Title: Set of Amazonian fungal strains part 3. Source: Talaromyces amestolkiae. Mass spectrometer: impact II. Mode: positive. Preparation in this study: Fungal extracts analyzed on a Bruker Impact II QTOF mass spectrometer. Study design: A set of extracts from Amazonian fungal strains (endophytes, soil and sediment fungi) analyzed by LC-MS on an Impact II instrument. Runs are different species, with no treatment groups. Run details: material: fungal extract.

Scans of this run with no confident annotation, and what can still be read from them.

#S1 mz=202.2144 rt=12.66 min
59.064   43
69.070   56 = C5H9+
71.086   723 = C5H11+
72.089   20
75.877   19
76.076   901 = C3H10NO+
77.079   68
79.058   19
81.069   22
83.087   62
85.101   708 = C6H13+
86.105   90
91.055   27
95.086   28
98.067   20
105.071   21
115.054   41
127.150   25
129.069   24
145.105   55
202.216   999 = C12H28NO+ precursor
Annotation?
Ion C12H28NO+, likely [M+H]+ of C12H27NO; structure open. Confidence 0.87.

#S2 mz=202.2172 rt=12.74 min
69.069   30
71.086   773 = C5H11+
72.089   27
76.076   999 = C3H10NO+
79.054   25
85.101   816 = C6H13+
86.106   60
95.085   22
105.070   97
109.102   21
115.053   44
123.117   34
145.101   40
159.116   47
202.216   932 = C12H28NO+ precursor
Identity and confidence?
Ion C12H28NO+, likely [M+H]+ of C12H27NO; structure open. Confidence 0.87.

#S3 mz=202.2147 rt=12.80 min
58.066   20
69.069   31 = C5H9+
71.086   544 = C5H11+
76.076   781 = C3H10NO+
77.041   24
77.079   28
79.057   20
83.087   59
85.101   543 = C6H13+
86.105   65
91.055   32
103.055   38
105.070   70
107.084   30
109.102   17
115.004   17
115.054   19
117.070   16
118.071   17
119.086   23
121.101   23
123.080   17
129.067   17
133.100   25
145.100   18
147.116   17
156.068   17
160.123   17
202.217   999 = C12H28NO+ precursor
What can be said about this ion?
Ion C12H28NO+, likely [M+H]+ of C12H27NO; structure open. Confidence 0.87.

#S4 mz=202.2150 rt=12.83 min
69.069   53 = C5H9+
71.085   603 = C5H11+
72.089   23
76.076   900 = C3H10NO+
79.055   48
83.085   30
85.101   732 = C6H13+
86.106   38
91.054   47
95.087   25
105.069   70
109.063   25
115.054   25
119.084   40
127.147   18
128.062   27
145.100   57
147.118   37
185.190   31
202.216   999 = C12H28NO+ precursor
What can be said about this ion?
Ion C12H28NO+, likely [M+H]+ of C12H27NO; structure open. Confidence 0.87.

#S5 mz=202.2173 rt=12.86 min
58.065   29
69.071   55 = C5H9+
71.085   991 = C5H11+
76.076   743 = C3H10NO+
77.039   26
77.079   36
81.072   42
83.086   37
85.101   506 = C6H13+
105.069   71
109.065   34
115.052   28
116.062   21
119.086   34
128.062   27
129.062   23
129.067   27
133.102   39
145.101   80
159.116   33
185.190   20
202.217   999 = C12H28NO+ precursor
Identity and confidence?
Ion C12H28NO+, likely [M+H]+ of C12H27NO; structure open. Confidence 0.86.

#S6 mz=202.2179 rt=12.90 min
69.070   32
71.086   682 = C5H11+
72.088   28
76.076   999 = C3H10NO+
81.070   27
83.087   32
85.102   723 = C6H13+
86.104   73
91.054   84
105.070   90
107.083   20
109.106   26
117.070   37
121.100   50
131.085   35
145.101   28
147.118   26
167.109   30
185.189   54
202.216   967 = C12H28NO+ precursor
Best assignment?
Ion C12H28NO+, likely [M+H]+ of C12H27NO; structure open. Confidence 0.87.

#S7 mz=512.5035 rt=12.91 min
70.065   16 = C4H8N+
71.085   14 = C5H11+
73.028   6
81.070   10 = C6H9+
85.101   18 = C6H13+
88.076   72 = C4H10NO+
89.060   7
89.078   7
95.085   13 = C7H11+
97.102   7
102.091   63 = C5H12NO+
106.086   6
133.086   7
212.236   6
256.264   142 = C16H34NO+
257.268   29
274.274   21 = C16H36NO2+
275.278   8
283.263   173 = C18H35O2+
284.267   37
284.293   8
327.200   8
512.504   999 = C32H66NO3+ precursor
Identity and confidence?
Composition C32H66NO3+; not identified further. A better scan would help confirm this. Confidence 0.97.

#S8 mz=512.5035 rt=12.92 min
70.065   22 = C4H8N+
71.085   9 = C5H11+
81.070   5
83.086   7
85.101   24 = C6H13+
88.076   70 = C4H10NO+
89.060   7
95.086   17 = C7H11+
102.091   61 = C5H12NO+
109.102   6
212.238   8 = C14H30N+
255.231   10 = C16H31O2+
256.264   157 = C16H34NO+
257.267   27
274.274   24 = C16H36NO2+
283.263   189 = C18H35O2+
284.267   37
512.503   999 = C32H66NO3+ precursor
Best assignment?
Composition C32H66NO3+; not identified further. A better scan would help confirm this. Confidence 0.97.

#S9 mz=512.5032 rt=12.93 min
70.065   22 = C4H8N+
71.086   14 = C5H11+
81.070   8
83.086   7
85.101   20 = C6H13+
88.076   79 = C4H10NO+
95.086   12 = C7H11+
102.092   59 = C5H12NO+
109.101   9
255.232   8
256.263   169 = C16H34NO+
257.268   26
274.274   21 = C16H36NO2+
283.263   232 = C18H35O2+
284.267   36
512.504   999 = C32H66NO3+ precursor
Which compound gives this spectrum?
Composition C32H66NO3+; not identified further. A better scan would help confirm this. Confidence 0.96.

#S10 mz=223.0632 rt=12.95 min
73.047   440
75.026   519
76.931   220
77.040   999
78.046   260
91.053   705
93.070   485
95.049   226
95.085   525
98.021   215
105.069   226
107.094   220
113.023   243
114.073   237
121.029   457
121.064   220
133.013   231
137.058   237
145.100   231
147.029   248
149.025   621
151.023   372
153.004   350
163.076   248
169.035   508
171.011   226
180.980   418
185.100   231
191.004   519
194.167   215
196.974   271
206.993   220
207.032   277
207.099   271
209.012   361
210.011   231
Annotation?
Fragments with one fitting formula: 95.085 C7H11+, 95.049 C6H7O+, 93.070 C7H9+.

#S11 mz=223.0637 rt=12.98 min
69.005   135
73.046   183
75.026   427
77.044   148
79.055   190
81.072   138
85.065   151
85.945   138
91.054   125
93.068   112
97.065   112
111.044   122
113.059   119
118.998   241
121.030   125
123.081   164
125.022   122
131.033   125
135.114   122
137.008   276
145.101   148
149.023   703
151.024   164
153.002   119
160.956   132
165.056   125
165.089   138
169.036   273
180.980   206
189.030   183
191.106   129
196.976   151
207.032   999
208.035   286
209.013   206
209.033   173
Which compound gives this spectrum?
Tentative composition C9H19S3+. Much of the strong signal is not assigned to this ion.

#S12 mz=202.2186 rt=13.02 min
69.070   51 = C5H9+
70.066   22
71.086   651 = C5H11+
72.088   88
76.076   999 = C3H10NO+
77.038   25
77.074   22
79.055   46
81.070   25
83.086   47 = C6H11+
85.101   604 = C6H13+
86.104   71
87.017   22
91.055   26
92.057   21
95.086   21
105.069   77
119.086   23
121.102   45
128.062   29
130.078   39
133.105   31
145.102   49
155.046   26
159.117   44
202.217   953 = C12H28NO+ precursor
What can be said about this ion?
Ion C12H28NO+, likely [M+H]+ of C12H27NO; structure open. Confidence 0.85.

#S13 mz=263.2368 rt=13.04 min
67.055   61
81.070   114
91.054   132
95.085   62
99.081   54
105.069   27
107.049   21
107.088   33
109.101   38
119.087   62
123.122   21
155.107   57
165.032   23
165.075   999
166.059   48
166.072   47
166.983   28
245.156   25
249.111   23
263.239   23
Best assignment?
Fragments with one fitting formula: 99.081 C6H11O+, 95.085 C7H11+, 91.054 C7H7+, 81.070 C6H9+, 67.055 C5H7+.

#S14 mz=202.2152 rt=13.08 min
67.054   30
69.070   43 = C5H9+
71.085   923 = C5H11+
71.928   29
72.089   67
73.929   32
74.060   33
76.076   999 = C3H10NO+
77.039   22
77.075   35
77.078   39
79.054   22
81.070   56 = C6H9+
83.085   85 = C6H11+
85.101   795 = C6H13+
86.103   85
91.055   74
105.070   61
109.101   28
115.055   24
117.070   31
119.085   75
121.101   31
123.080   41
127.147   30
130.079   27
131.086   33
133.101   39
141.078   20
145.101   85
159.110   36
169.086   27
174.092   21
185.190   26
202.217   948 = C12H28NO+ precursor
What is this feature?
Ion C12H28NO+, likely [M+H]+ of C12H27NO; structure open. Confidence 0.87.

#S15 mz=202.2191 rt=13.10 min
65.038   45
69.030   20
69.070   64 = C5H9+
71.086   863 = C5H11+
72.090   46
72.938   20
76.034   20
76.076   940 = C3H10NO+
77.080   56
79.055   19
81.070   36
82.049   20
83.086   75 = C6H11+
85.101   807 = C6H13+
86.104   68
91.055   55
92.057   23
103.055   53
105.069   71
109.064   39
109.102   28
116.060   25
119.085   80
127.149   26
129.070   35
133.102   29
143.071   21
145.101   51
147.116   39
159.116   32
185.191   28
202.217   999 = C12H28NO+ precursor
Which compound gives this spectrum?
Ion C12H28NO+, likely [M+H]+ of C12H27NO; structure open. Confidence 0.85.

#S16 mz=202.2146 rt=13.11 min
52.988   20
71.085   814 = C5H11+
72.089   70
76.076   999 = C3H10NO+
77.079   45
79.055   26
81.070   34
83.086   58 = C6H11+
85.101   627 = C6H13+
91.055   39
95.086   21
105.073   89
115.054   39
119.085   23
128.062   23
131.084   24
142.079   21
143.086   22
145.099   39
159.117   40
185.192   29
202.217   929 = C12H28NO+ precursor
Identity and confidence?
Ion C12H28NO+, likely [M+H]+ of C12H27NO; structure open. Confidence 0.87.
